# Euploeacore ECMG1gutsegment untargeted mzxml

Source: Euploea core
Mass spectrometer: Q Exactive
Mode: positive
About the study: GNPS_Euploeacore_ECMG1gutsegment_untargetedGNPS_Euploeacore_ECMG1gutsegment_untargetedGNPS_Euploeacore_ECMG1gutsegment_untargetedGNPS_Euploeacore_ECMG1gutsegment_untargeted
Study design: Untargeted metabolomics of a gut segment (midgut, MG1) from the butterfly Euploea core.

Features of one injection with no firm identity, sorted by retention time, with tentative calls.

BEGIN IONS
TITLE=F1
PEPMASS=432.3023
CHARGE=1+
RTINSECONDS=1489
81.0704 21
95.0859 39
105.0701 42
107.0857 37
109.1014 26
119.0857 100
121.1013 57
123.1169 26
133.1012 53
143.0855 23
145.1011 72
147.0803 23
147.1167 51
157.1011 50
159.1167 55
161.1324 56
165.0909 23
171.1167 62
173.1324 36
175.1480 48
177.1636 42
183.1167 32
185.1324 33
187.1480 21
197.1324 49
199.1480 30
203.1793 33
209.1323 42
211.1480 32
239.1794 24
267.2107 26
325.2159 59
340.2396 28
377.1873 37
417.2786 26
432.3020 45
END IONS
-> Small ions: 171.1167 C13H15+, 161.1324 C12H17+, 159.1167 C12H15+, 147.1167 C11H15+, 145.1011 C11H13+, 133.1012 C10H13+, 121.1013 C9H13+, 119.0857 C9H11+. Formula candidates: C28H38N3O+ (score 0.18, explains 96%). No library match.

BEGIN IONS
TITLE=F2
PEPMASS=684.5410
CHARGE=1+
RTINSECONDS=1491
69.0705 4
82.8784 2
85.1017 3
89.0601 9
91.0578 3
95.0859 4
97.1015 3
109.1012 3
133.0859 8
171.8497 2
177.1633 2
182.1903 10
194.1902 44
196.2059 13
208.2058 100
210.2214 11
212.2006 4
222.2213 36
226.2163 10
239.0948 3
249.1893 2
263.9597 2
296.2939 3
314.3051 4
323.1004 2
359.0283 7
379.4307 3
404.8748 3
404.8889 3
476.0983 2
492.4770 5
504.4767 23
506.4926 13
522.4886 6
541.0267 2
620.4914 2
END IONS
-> Precursor loses C6H12O6 to 504.4767. Main product ions: 506.4926 C33H64NO2+, 504.4767 C33H62NO2+, 222.2213 C15H28N+, 208.2058 C14H26N+, 196.2059 C13H26N+, 194.1902 C13H24N+. Likely the lipid HexCer 33:2;O2 (C39H73NO8, [M+H]+). Estimated probability 0.76.

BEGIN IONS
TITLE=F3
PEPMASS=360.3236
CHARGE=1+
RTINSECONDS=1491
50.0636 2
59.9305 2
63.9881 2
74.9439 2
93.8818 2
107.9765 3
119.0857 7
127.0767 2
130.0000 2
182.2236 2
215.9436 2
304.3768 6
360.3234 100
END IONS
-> The ion is C22H43NNaO+. This ion alone may not settle the call.

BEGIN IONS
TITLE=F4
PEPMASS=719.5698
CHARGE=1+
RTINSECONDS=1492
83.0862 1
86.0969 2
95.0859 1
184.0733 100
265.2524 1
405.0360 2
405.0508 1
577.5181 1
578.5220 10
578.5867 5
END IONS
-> C39H80N2O7P+; most likely C39H79N2O7P as [M+H]+. No structure assigned. Estimated probability 0.90.

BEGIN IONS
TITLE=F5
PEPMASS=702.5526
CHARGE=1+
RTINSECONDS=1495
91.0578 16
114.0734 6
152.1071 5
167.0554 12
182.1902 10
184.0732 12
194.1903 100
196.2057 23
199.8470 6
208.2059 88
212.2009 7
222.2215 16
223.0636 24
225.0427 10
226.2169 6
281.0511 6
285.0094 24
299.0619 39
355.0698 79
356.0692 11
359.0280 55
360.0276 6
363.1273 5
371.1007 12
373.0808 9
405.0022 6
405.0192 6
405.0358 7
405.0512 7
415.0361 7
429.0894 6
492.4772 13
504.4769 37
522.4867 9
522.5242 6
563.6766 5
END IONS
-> Best ion formula, uncertain: C39H76NO9+. This ion alone may not settle the call. Estimated probability 0.79.

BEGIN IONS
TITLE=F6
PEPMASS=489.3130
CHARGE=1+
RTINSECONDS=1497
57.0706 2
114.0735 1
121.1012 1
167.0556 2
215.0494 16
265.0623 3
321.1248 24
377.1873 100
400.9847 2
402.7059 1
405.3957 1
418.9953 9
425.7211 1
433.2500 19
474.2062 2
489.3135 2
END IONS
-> Precursor loses C4H8 to 433.2500. C29H46O4P+; most likely C29H45O4P as [M+H]+. No structure assigned. Estimated probability 0.90.
Ranked candidates for C29H45O4P [M+H]+: bis(2,4-ditert-butylphenyl) methyl phosphate, COP(=O)(Oc1ccc(C(C)(C)C)cc1C(C)(C)C)Oc1ccc(C(C)(C)C)cc1C(C)(C)C 37%; none of these 63%

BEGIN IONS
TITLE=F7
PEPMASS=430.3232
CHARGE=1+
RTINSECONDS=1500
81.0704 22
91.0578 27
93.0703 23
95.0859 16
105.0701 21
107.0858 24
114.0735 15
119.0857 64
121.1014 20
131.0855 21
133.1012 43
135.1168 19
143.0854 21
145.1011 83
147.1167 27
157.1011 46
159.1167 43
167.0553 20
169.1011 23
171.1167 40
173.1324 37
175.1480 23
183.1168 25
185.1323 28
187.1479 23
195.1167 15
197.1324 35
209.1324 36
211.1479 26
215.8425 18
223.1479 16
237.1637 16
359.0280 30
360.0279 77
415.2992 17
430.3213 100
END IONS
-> Small ions: 173.1324 C13H17+, 171.1167 C13H15+, 159.1167 C12H15+, 157.1011 C12H13+, 147.1167 C11H15+, 145.1011 C11H13+, 133.1012 C10H13+, 119.0857 C9H11+. No formula scored well. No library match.

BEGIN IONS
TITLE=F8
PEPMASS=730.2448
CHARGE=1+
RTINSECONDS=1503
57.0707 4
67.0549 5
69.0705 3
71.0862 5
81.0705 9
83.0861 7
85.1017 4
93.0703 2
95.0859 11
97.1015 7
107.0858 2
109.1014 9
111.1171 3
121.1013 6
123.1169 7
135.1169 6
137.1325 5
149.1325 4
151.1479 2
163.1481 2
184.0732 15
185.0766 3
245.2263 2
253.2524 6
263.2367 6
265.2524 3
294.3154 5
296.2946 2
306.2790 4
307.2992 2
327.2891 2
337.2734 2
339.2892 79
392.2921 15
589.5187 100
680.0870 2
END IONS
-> Small ions: 135.1169 C10H15+, 123.1169 C9H15+, 121.1013 C9H13+, 109.1014 C8H13+, 97.1015 C7H13+, 95.0859 C7H11+, 83.0861 C6H11+, 81.0705 C6H9+. No formula scored well. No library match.

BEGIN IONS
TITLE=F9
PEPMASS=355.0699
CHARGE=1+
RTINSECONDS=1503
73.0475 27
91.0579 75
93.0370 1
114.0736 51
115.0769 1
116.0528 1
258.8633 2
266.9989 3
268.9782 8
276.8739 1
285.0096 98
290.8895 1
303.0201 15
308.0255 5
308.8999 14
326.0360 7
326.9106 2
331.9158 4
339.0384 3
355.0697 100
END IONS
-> Reads as siloxane background ion. Estimated probability 0.95.

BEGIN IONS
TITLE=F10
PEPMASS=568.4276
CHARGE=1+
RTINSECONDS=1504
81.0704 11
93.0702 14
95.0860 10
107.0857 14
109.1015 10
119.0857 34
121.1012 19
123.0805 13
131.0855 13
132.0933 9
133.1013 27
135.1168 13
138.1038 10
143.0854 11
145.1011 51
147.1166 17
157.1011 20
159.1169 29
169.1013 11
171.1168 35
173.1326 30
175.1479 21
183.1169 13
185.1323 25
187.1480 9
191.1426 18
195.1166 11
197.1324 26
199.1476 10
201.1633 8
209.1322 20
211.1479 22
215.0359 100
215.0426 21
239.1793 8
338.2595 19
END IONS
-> Small ions: 173.1326 C13H17+, 171.1168 C13H15+, 159.1169 C12H15+, 157.1011 C12H13+, 145.1011 C11H13+, 133.1013 C10H13+, 121.1012 C9H13+, 119.0857 C9H11+. No formula scored well. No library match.

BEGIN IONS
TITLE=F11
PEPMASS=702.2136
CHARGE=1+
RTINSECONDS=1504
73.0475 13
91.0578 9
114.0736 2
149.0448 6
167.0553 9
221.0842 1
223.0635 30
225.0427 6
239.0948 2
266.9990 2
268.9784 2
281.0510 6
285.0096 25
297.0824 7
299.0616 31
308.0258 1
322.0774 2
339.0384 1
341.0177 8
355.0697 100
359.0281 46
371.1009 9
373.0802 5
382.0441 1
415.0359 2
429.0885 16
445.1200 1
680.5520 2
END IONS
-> Reads as siloxane background ion. Estimated probability 0.95.

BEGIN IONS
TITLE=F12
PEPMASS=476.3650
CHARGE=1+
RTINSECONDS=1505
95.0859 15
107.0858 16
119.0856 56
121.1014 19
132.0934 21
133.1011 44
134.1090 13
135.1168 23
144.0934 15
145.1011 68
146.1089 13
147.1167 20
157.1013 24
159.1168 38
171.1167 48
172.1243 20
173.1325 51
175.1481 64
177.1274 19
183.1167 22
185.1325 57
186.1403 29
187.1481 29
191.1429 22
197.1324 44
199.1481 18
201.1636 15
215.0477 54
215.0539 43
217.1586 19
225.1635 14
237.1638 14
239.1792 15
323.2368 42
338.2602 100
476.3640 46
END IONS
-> Small ions: 173.1325 C13H17+, 171.1167 C13H15+, 159.1168 C12H15+, 157.1013 C12H13+, 145.1011 C11H13+, 135.1168 C10H15+, 133.1011 C10H13+, 119.0856 C9H11+. Formula candidates: C31H46N3O+ (score 0.16, explains 95%). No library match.

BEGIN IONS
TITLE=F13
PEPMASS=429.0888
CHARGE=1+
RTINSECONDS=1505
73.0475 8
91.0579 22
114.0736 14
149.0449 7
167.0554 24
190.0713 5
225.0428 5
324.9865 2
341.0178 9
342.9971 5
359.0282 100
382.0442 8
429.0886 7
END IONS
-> Reads as siloxane background ion. Estimated probability 0.95.

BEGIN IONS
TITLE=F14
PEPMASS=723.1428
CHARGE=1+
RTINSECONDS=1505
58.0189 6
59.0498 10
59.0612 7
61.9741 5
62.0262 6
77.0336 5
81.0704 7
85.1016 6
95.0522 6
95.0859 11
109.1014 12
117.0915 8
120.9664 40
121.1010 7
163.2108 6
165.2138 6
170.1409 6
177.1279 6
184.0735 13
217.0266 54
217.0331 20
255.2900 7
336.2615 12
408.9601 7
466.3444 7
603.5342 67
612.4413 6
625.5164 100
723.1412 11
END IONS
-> Small ions: 121.1010 C9H13+, 117.0915 C6H13O2+, 109.1014 C8H13+, 95.0859 C7H11+, 85.1016 C6H13+, 81.0704 C6H9+, 59.0612 C2H7N2+, 59.0498 C3H7O+. No formula scored well. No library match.

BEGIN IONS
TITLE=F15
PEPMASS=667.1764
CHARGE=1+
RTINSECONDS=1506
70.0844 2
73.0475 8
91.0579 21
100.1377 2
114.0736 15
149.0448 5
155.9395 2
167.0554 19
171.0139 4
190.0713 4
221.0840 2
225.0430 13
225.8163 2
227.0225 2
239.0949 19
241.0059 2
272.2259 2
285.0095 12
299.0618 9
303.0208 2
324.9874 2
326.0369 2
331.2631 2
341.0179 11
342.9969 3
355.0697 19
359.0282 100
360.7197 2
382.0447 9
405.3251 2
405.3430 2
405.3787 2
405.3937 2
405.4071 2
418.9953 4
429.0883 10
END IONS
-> Reads as siloxane background ion. Estimated probability 0.95.
